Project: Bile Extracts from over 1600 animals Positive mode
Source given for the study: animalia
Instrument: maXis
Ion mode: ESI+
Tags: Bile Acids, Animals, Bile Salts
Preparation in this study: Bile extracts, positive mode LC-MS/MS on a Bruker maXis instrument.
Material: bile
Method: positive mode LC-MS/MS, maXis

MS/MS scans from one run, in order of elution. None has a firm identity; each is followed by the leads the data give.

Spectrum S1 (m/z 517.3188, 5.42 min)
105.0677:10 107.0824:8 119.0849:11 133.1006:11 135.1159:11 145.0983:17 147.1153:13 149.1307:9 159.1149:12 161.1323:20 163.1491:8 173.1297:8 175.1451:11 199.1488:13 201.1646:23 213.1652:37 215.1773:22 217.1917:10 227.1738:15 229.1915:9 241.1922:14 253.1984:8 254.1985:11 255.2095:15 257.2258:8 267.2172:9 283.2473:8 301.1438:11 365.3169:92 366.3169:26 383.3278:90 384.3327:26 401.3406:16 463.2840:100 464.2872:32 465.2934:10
Likely formula C27H48O7S ([M+H]+, ion C27H49O7S+). Much of the strong signal is not assigned to this ion.

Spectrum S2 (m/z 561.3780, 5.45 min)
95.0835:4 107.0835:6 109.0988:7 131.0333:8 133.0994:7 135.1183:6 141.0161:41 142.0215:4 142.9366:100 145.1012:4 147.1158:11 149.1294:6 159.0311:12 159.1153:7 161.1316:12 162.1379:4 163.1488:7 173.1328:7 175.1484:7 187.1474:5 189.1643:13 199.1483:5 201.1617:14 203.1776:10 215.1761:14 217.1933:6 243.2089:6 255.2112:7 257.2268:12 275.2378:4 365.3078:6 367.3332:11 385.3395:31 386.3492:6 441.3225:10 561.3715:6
Tentative composition C33H53O7+. Much of the strong signal is not assigned to this ion.

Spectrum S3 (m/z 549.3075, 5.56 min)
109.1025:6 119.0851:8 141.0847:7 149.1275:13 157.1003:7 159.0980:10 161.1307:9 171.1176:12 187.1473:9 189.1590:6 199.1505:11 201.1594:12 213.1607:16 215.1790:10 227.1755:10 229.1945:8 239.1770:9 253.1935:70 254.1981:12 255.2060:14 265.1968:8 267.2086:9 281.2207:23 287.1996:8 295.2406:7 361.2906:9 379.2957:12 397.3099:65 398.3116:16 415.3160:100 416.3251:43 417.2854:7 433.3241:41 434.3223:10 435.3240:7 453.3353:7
Composition C27H49O9S+; not identified further. A better scan would help confirm this. Much of the strong signal is not assigned to this ion.

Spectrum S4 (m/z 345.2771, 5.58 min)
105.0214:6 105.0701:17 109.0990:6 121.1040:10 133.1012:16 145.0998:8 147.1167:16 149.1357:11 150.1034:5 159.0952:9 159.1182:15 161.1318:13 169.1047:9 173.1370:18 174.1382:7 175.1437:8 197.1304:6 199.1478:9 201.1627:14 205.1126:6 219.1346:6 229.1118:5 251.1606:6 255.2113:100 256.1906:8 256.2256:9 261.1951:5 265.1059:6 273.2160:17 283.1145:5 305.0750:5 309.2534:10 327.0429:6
Tentative composition C23H37O2+. Class: Steroids and steroid derivatives. Confidence 0.86.
Fragment ions: 105.0701: C8H9+; 133.1012: C10H13+; 145.0998: C11H13+; 147.1167: C11H15+; 161.1318: C12H17+; 199.1478: C15H19+; 201.1627: C15H21+; 255.2113: C19H27+ (C4H10O2 lost)
Structure candidates for C23H36O2 [M+H]+, most likely first: Dimepregnen, CC(=O)C1C(C)CC2C3CC(C)C4=CC(O)CCC4(C)C3CCC21C (10%); something else (90%)

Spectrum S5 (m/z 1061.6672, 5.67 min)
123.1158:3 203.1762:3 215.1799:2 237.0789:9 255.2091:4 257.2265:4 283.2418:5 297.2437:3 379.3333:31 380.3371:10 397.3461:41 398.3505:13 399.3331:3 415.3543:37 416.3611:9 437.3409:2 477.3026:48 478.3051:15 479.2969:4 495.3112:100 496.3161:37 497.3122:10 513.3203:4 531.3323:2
Tentative composition C56H101O14S2+. Another ion of the same compound would help confirm this. Confidence 0.72.
Fragment ions: 237.0789: C9H17O5S+; 283.2418: C21H31+; 379.3333: C28H43+; 415.3543: C28H47O2+

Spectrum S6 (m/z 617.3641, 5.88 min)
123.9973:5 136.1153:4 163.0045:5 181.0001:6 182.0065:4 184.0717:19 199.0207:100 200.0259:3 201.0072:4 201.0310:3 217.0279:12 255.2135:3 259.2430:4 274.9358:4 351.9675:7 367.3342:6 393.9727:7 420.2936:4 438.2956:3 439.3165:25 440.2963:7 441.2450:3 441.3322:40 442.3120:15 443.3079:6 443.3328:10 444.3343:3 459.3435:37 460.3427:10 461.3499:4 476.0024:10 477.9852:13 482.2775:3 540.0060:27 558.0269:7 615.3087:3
Likely formula C33H54O9 ([M+Na]+, ion C33H54NaO9+). A better scan would help confirm this. Confidence 0.81.
Fragment ions: 199.0207: C6H8NaO6+; 441.3322: C27H46NaO3+

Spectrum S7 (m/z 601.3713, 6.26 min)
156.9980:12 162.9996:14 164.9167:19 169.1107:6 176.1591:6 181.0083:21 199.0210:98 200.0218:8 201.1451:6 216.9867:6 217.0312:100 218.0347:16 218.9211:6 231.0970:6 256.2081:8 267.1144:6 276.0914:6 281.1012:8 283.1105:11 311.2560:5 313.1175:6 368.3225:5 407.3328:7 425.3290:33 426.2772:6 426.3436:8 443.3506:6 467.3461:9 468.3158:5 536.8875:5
Likely formula C33H54O8 ([M+Na]+, ion C33H54NaO8+). A better scan would help confirm this. Confidence 0.70.
Fragment ions: 156.9980: C2H5O8+; 162.9996: C6H4NaO4+; 199.0210: C6H8NaO6+; 217.0312: C6H10NaO7+; 231.0970: C12H16NaO3+; 425.3290: C25H45O5+; 467.3461: C29H48NaO3+

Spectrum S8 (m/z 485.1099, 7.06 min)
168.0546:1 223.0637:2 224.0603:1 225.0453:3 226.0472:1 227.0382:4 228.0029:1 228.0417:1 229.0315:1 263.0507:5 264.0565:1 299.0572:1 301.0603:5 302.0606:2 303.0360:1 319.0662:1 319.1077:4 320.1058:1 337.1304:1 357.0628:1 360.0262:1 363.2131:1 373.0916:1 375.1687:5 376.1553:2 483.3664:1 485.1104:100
Tentative composition C23H21F3N2NaO3S+. Another ion of the same compound would help confirm this. Confidence 0.85.

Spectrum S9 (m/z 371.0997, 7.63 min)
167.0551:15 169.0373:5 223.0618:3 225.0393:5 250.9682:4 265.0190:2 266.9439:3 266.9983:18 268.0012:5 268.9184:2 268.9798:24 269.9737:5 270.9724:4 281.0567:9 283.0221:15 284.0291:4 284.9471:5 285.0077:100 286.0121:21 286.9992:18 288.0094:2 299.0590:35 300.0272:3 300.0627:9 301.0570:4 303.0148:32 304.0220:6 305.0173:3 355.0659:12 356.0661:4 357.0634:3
Reads as siloxane background ion. Confidence 0.95.

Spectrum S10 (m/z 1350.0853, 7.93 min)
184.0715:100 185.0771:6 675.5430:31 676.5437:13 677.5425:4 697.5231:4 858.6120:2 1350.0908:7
Tentative composition C74H151N4O12P2+. Confidence 0.74.

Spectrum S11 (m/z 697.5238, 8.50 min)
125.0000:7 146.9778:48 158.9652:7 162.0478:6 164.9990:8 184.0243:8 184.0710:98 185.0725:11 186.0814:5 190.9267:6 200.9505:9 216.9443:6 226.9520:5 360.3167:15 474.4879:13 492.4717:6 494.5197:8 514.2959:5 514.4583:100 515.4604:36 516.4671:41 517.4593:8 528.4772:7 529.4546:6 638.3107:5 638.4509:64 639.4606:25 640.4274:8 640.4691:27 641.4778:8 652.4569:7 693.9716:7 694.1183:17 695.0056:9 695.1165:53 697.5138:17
Tentative composition C37H75N2NaO6P+. Confidence 0.58.
Fragment ions: 638.4509: C34H66NNaO6P+ (C3H9N lost); 640.4691: C34H68NNaO6P+ (C3H7N lost)

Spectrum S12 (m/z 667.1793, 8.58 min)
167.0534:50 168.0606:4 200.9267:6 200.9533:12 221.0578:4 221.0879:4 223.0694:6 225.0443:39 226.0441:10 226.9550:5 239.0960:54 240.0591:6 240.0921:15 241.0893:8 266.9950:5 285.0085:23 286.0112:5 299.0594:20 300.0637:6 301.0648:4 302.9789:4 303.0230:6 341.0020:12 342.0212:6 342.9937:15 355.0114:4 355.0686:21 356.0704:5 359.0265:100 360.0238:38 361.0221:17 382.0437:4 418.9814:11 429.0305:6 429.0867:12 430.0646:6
Reads as siloxane background ion. Confidence 0.95.

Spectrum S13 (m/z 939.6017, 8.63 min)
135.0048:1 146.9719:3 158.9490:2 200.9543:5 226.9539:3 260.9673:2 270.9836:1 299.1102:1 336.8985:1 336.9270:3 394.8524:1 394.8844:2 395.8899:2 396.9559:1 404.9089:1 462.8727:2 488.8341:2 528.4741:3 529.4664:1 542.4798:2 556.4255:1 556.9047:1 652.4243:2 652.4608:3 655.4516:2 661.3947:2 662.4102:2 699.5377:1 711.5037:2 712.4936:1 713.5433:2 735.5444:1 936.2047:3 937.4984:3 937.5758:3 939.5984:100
Tentative composition C51H88O13P+. A better scan would help confirm this.

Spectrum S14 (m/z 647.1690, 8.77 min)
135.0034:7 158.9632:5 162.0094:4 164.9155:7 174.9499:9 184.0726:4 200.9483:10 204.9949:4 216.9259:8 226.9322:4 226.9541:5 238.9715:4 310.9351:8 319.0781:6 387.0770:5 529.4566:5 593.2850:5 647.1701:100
Reads as siloxane background ion. A better scan would help confirm this. Confidence 0.93.

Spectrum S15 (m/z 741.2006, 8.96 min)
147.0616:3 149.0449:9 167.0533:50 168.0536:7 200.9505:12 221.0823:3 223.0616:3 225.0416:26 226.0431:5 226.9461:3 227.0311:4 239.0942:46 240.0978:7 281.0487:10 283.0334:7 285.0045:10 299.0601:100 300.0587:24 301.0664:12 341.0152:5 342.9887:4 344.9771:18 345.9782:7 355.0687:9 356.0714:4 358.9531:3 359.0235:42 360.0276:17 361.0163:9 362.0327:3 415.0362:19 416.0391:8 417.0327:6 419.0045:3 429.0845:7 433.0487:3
Reads as siloxane background ion. Confidence 0.95.
